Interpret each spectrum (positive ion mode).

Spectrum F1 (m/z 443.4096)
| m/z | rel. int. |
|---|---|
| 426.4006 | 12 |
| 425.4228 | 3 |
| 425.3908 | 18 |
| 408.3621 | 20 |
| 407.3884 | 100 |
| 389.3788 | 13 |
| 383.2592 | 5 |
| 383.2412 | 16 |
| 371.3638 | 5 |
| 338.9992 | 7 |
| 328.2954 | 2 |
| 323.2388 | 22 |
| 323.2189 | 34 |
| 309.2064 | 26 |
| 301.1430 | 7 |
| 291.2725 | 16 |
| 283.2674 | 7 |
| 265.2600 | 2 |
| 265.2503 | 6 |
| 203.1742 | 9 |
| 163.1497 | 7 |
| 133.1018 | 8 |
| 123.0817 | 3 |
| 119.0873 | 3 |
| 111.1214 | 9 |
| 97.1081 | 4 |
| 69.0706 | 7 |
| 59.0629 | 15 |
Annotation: Tentative composition C27H55O4+. It comes off at 3.1 min.

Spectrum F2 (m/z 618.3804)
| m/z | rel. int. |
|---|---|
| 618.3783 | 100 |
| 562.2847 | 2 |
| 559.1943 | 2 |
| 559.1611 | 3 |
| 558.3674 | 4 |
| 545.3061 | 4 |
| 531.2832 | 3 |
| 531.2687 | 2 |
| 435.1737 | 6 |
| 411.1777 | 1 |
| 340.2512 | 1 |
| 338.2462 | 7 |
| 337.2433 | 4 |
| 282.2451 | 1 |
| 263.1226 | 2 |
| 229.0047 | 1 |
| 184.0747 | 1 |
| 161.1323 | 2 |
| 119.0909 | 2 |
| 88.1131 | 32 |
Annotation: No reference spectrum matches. No confident formula. Fragments with one fitting formula: 161.1323 C12H17+, 88.1131 C5H14N+. It comes off at 3.1 min.

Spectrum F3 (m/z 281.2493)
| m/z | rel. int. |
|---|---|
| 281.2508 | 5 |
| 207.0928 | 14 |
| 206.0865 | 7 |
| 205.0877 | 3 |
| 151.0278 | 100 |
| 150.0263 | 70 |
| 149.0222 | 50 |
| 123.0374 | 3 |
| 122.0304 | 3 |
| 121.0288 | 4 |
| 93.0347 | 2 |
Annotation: Tentative composition C18H33O2+. This ion alone may not settle the call. Much of the strong signal is not assigned to this ion. It comes off at 3.1 min.

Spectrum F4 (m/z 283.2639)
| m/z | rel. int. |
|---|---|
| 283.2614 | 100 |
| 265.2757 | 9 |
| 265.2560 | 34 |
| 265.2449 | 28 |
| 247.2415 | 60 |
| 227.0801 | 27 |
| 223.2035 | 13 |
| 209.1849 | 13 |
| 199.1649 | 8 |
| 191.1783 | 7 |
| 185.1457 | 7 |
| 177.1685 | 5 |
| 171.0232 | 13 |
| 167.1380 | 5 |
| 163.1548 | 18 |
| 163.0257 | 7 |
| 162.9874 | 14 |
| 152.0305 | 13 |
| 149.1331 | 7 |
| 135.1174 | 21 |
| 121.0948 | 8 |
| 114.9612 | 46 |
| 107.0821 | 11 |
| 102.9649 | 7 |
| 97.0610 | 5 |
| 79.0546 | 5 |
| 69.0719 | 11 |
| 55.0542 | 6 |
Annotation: Ion formula C18H35O2+; adduct and structure open. It comes off at 3.1 min.

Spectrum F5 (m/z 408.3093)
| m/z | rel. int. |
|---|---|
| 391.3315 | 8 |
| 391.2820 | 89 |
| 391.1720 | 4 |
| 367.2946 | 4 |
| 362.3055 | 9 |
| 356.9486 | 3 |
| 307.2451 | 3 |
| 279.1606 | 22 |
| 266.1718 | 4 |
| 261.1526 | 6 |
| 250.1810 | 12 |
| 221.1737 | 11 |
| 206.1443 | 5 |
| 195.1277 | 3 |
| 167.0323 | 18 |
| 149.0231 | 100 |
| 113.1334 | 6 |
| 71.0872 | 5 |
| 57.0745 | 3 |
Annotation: Ion C24H42NO4+, likely [M+NH4]+ of C24H38O4; structure open. Class: Benzene and substituted derivatives. (p = 0.87). It comes off at 3.1 min.
Fragment ions: 113.1334: C8H17+; 149.0231: C8H5O3+; 221.1737: C11H25O4+ (loss of C13H17N); 250.1810: C15H24NO2+ (loss of C9H18O2); 279.1606: C16H23O4+ (loss of C8H19N); 362.3055: C23H40NO2+ (loss of CH2O2); 391.2820: C24H39O4+ (loss of NH3)
Chance of each structure for C24H38O4 [M+NH4]+: Bis(2-ethylhexyl) terephthalate, CCCCC(CC)COC(=O)c1ccc(C(=O)OCC(CC)CCCC)cc1: 0.30; bis(2-ethylhexyl) benzene-1,3-dicarboxylate, CCCCC(CC)COC(=O)c1cccc(C(=O)OCC(CC)CCCC)c1: 0.09; dioctyl benzene-1,4-dicarboxylate, CCCCCCCCOC(=O)c1ccc(C(=O)OCCCCCCCC)cc1: 0.06; bis(6-methylheptyl) benzene-1,3-dicarboxylate, CC(C)CCCCCOC(=O)c1cccc(C(=O)OCCCCCC(C)C)c1: 0.04; dioctyl benzene-1,3-dicarboxylate, CCCCCCCCOC(=O)c1cccc(C(=O)OCCCCCCCC)c1: 0.04; none of these: 0.47

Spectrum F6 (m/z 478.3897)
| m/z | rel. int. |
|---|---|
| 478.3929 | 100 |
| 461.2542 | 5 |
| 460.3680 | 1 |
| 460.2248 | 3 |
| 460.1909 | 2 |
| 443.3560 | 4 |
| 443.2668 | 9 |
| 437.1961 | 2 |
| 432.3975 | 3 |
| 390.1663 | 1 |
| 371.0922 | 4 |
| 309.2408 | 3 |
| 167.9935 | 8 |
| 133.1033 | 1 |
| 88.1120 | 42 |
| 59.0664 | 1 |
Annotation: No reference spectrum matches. Candidate ion formulas, none certain: C29H52NO4+ (score 0.20, explains 32%). Fragments with one fitting formula: 88.1120 C5H14N+. It comes off at 3.2 min.

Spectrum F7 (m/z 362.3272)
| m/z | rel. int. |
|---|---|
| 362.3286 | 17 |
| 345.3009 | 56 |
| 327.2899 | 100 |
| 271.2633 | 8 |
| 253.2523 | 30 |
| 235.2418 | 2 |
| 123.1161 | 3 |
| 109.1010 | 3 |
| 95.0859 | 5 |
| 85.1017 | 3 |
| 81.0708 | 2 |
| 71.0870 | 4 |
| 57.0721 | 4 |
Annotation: Probably MG 17:0, C20H40O4, as [M+NH4]+. (p = 0.83). It comes off at 3.2 min.
Fragment ions: 95.0859: C7H11+; 253.2523: C17H33O+ (loss of C3H11NO3); 271.2633: C17H35O2+ (loss of C3H9NO2); 327.2899: C20H39O3+ (loss of H2O + NH3); 345.3009: C20H41O4+ (loss of NH3); 362.3286: precursor

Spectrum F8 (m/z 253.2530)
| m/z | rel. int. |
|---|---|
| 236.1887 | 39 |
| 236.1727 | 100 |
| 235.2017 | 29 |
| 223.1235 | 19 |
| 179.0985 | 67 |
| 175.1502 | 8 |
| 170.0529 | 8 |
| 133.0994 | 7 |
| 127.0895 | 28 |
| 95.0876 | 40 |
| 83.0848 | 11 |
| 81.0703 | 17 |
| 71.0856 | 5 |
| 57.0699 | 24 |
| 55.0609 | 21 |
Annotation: Tentative composition C17H33O+. The call may need more than this one scan. It comes off at 3.2 min.

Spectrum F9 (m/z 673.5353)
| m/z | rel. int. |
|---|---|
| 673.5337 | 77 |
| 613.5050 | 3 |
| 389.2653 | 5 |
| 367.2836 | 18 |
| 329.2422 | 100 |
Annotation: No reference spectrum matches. Candidate ion formulas, none certain: C37H73N2O8+ (score 0.13, explains 100%). It comes off at 3.2 min.

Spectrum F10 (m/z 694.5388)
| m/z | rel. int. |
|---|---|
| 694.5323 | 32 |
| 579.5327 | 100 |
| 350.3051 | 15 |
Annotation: Ion formula C37H77NO8P+; adduct and structure open. This scan alone may not settle the call. It comes off at 3.3 min.

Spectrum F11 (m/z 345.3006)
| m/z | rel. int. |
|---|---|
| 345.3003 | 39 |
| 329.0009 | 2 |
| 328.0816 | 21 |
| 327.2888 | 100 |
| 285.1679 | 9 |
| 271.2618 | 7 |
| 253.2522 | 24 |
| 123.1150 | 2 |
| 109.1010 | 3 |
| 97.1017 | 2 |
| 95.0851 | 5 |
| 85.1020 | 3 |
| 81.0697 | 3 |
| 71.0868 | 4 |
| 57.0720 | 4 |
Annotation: Tentatively the lipid MG 17:0 (C20H40O4, [M+H]+). (p = 0.62). It comes off at 3.3 min.
Fragment ions: 95.0851: C7H11+; 253.2522: C17H33O+ (loss of C3H8O3); 271.2618: C17H35O2+ (loss of C3H6O2); 327.2888: C20H39O3+ (loss of H2O); 345.3003: precursor

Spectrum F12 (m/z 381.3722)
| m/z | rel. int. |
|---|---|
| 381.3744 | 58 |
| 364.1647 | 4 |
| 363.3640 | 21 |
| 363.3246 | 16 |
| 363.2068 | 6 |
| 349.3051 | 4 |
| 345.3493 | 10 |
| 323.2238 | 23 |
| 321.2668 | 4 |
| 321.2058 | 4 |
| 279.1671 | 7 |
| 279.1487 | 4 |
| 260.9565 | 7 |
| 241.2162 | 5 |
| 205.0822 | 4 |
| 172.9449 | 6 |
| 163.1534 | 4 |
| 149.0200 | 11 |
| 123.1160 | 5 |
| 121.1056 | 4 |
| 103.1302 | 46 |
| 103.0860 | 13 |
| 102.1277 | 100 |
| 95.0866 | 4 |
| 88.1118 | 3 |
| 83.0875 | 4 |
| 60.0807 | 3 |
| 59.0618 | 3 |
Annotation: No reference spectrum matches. No confident formula. Fragments with one fitting formula: 103.0860 C4H11N2O+, 102.1277 C6H16N+. It comes off at 3.3 min.

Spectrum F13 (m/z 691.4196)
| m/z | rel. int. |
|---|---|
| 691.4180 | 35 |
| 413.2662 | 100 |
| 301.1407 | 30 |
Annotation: Ion formula C40H60NaO8+; adduct and structure open. This scan alone may not settle the call. (p = 0.90). It comes off at 3.4 min.
Fragment ions: 301.1407: C16H22NaO4+; 691.4180: precursor

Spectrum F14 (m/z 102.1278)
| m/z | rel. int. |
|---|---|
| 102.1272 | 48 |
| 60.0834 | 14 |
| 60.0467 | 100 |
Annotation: Tentative composition C6H16N+. It comes off at 3.4 min.

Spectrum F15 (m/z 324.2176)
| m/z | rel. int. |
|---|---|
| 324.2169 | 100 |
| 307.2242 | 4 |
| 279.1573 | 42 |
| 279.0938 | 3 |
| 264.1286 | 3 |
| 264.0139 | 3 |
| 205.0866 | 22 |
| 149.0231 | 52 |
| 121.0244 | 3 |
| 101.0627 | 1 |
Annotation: Tentative composition C18H30NO4+. The call may need more than this one scan. (p = 0.80). It comes off at 3.4 min.
Fragment ions: 149.0231: C8H5O3+ (loss of C10H25NO); 279.1573: C16H23O4+ (loss of C2H7N); 324.2169: precursor
Chance of each structure for C18H26O4 [M+NH4]+: Dipentyl phthalate, CCCCCOC(=O)c1ccccc1C(=O)OCCCCC: 0.28; none of these: 0.72

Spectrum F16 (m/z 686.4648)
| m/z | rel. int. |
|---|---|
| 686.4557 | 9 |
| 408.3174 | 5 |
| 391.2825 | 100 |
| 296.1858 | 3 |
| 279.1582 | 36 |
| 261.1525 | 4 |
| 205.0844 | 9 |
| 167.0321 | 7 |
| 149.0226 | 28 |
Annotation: Tentative composition C40H64NO8+. This ion alone may not settle the call. (p = 0.82). It comes off at 3.4 min.
Fragment ions: 149.0226: C8H5O3+; 205.0844: C12H13O3+; 279.1582: C16H23O4+; 391.2825: C24H39O4+; 686.4557: precursor

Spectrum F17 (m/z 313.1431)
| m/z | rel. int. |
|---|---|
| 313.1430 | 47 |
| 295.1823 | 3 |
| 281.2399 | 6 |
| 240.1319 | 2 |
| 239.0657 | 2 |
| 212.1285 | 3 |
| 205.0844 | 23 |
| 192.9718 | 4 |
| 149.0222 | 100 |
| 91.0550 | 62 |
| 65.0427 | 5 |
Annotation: [M+H]+ of C19H20O4; probably Benzyl butyl phthalate, CCCCOC(=O)c1ccccc1C(=O)OCc1ccccc1 or a near isomer. (p = 0.81). It comes off at 3.4 min.
Fragment ions: 91.0550: C7H7+; 149.0222: C8H5O3+ (loss of C11H16O); 205.0844: C12H13O3+ (loss of C7H8O); 313.1430: precursor
Chance of each structure for C19H20O4 [M+H]+: Benzyl butyl phthalate, CCCCOC(=O)c1ccccc1C(=O)OCc1ccccc1: 0.45; none of these: 0.55

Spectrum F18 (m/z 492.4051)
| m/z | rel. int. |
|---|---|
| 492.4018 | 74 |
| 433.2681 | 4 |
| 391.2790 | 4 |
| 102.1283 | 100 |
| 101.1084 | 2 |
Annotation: Tentative composition C30H54NO4+. This scan alone may not settle the call. (p = 0.72). It comes off at 3.5 min.
Fragment ions: 102.1283: C6H16N+; 492.4018: precursor

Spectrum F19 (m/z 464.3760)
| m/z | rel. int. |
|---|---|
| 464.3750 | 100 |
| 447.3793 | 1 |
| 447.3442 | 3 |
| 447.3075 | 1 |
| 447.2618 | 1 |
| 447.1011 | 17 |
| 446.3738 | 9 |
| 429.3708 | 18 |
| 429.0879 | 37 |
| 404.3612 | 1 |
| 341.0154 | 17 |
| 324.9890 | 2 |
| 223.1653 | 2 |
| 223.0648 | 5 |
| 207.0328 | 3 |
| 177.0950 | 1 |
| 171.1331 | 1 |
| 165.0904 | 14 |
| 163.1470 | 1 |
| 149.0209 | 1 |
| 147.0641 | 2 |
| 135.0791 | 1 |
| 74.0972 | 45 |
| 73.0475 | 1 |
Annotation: Tentative composition C28H50NO4+. This scan alone may not settle the call. It comes off at 3.5 min.

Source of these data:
Method: positive mode QTOF
Run type: pooled QC
Dataset: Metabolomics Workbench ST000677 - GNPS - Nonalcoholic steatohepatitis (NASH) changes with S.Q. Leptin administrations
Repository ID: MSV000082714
